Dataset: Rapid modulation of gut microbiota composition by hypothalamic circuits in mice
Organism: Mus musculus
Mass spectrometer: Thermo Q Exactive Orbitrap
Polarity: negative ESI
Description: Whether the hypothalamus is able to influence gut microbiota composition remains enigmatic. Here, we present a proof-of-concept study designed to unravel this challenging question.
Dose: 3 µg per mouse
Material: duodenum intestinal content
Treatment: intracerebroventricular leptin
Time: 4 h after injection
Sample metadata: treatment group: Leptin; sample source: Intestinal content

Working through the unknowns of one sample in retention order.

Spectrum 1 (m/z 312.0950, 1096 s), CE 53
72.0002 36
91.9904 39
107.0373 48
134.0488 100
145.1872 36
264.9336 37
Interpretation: Tentatively Adenosine, Nc1ncnc2c1ncn2C1OC(CO)C(O)C1O (C10H13N5O4, [M+HCOO]-). (p = 0.65).
Chance of each structure for C10H13N5O4 [M+HCOO]-: Adenosine, Nc1ncnc2c1ncn2C1OC(CO)C(O)C1O (65%); other (35%)
Fragment ions: 134.0488 C7H6N2O-•; 107.0373 C4H3N4-

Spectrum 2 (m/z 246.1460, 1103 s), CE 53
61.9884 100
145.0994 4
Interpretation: Tentative composition C10H20N3O4-. (p = 0.88) The spectrum may be mixed.
Fragment ions: 145.0994 C6H13N2O2-

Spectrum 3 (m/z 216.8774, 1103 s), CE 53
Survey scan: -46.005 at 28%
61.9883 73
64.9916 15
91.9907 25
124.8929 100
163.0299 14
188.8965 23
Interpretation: Likely inorganic or metal-containing ion. (p = 0.80)

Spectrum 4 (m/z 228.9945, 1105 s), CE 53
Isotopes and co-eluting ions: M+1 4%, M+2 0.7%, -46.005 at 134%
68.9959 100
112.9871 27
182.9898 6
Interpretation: Tentative composition C4H3F6O4-. (p = 0.84).
Fragment ions: 182.9898 C3HF6O2- (loss of CH2O2); 68.9959 CF3-

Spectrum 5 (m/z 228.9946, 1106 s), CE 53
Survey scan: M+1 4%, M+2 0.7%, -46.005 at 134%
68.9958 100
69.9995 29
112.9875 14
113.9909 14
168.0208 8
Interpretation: Tentative composition C4H3F6O4-. This scan alone may not settle the call. (p = 0.83).
Fragment ions: 68.9958 CF3-

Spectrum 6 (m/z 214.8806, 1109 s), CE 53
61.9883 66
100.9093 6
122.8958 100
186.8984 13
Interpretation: Likely inorganic or metal-containing ion. (p = 0.80)

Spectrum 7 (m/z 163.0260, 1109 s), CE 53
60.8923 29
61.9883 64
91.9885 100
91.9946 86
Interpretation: Tentative composition C6H3N4O2-. Much of the strong signal is not assigned to this ion. The spectrum may be mixed.

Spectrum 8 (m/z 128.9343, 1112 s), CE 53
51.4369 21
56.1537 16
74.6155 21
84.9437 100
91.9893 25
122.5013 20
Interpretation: Likely inorganic or metal-containing ion. This scan alone may not settle the call. (p = 0.78) The spectrum may be mixed.

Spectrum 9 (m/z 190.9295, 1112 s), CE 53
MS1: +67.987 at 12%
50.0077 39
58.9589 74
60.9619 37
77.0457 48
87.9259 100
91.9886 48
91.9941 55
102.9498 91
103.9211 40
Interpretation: Likely inorganic or metal-containing ion. (p = 0.80)

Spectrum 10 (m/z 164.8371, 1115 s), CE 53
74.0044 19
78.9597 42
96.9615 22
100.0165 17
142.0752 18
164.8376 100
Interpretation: Likely inorganic or metal-containing ion. This scan alone may not settle the call. (p = 0.78)

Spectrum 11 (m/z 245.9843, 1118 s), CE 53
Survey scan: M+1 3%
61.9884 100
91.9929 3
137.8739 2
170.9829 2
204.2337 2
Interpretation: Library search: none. Formula candidates: C4H9NO7PS- (62% of fragment height).

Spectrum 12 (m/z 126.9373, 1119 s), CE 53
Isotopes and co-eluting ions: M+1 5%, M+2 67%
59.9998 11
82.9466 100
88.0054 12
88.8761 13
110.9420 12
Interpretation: Likely inorganic or metal-containing ion. (p = 0.65)

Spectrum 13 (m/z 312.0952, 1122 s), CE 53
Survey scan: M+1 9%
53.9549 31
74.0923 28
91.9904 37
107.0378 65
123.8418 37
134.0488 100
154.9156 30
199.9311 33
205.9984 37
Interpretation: Tentatively Adenosine, Nc1ncnc2c1ncn2C1OC(CO)C(O)C1O or a related isomer (C10H13N5O4, [M+HCOO]-). (p = 0.66).
Chance of each structure for C10H13N5O4 [M+HCOO]-: Adenosine, Nc1ncnc2c1ncn2C1OC(CO)C(O)C1O (47%); other (53%)
Fragment ions: 134.0488 C7H6N2O-•; 107.0378 C6H5NO-•

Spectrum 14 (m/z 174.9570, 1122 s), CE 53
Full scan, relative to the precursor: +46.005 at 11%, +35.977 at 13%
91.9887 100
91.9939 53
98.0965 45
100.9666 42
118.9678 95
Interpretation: Likely inorganic or metal-containing ion. This scan alone may not settle the call. (p = 0.78)

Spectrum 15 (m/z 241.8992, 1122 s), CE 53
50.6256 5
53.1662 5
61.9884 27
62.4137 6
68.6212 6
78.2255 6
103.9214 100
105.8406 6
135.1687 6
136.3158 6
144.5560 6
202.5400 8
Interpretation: Likely inorganic or metal-containing ion. This scan alone may not settle the call. (p = 0.78)

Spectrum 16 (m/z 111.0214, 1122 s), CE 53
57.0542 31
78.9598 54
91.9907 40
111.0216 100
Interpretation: Likely inorganic or metal-containing ion. This scan alone may not settle the call. (p = 0.77)

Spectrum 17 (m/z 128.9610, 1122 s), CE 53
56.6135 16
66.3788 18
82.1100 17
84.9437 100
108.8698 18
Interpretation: Likely inorganic or metal-containing ion. This scan alone may not settle the call. (p = 0.78) The spectrum may be mixed.

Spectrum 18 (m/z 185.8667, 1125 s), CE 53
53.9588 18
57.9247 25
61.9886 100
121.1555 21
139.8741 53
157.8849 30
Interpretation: Likely inorganic or metal-containing ion. This scan alone may not settle the call. (p = 0.78)

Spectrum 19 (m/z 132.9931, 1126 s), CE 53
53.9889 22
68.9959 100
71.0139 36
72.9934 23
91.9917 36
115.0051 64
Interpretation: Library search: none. Formula: undetermined. By mass alone: 71.0139 C3H3O2-. The spectrum may be mixed.

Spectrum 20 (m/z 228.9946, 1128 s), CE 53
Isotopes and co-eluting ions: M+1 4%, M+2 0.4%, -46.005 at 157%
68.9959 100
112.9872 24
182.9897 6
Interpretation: Tentative composition C4H3F6O4-. (p = 0.84).
Fragment ions: 182.9897 C3HF6O2- (loss of CH2O2); 68.9959 CF3-

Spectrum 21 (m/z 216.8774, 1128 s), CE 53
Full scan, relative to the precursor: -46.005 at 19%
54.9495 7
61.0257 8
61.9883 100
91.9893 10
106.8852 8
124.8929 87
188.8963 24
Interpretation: Likely inorganic or metal-containing ion. (p = 0.80)

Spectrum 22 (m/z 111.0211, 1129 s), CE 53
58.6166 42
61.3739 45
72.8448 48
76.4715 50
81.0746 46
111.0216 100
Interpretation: Likely inorganic or metal-containing ion. This scan alone may not settle the call. (p = 0.60)

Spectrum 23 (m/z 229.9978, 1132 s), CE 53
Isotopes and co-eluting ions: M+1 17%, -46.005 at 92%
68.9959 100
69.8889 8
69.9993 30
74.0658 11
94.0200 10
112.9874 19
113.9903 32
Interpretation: Tentative composition C4H3F6O4-. The selected precursor is its M+1 isotope peak.

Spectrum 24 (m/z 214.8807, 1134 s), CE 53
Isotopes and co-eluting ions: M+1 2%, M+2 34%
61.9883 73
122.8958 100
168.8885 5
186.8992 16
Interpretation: Likely inorganic or metal-containing ion. (p = 0.80)

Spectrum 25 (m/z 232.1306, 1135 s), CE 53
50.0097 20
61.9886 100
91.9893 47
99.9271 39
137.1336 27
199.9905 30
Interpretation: Tentative composition C9H18N3O4-. This scan alone may not settle the call. The spectrum may be mixed.

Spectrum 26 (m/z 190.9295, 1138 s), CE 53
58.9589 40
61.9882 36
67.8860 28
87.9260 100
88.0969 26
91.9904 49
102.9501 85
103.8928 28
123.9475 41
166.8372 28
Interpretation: Likely inorganic or metal-containing ion. (p = 0.80)

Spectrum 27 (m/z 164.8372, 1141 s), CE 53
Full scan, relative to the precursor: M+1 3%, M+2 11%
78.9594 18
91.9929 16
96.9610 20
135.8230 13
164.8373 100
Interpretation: Likely inorganic or metal-containing ion. (p = 0.65)

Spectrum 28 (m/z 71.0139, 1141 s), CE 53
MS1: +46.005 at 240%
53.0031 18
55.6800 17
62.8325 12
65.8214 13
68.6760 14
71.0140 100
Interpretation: The ion is C3H3O2-. This scan alone may not settle the call.

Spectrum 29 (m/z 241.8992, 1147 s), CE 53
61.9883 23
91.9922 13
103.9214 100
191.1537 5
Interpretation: Likely inorganic or metal-containing ion. This scan alone may not settle the call. (p = 0.78)
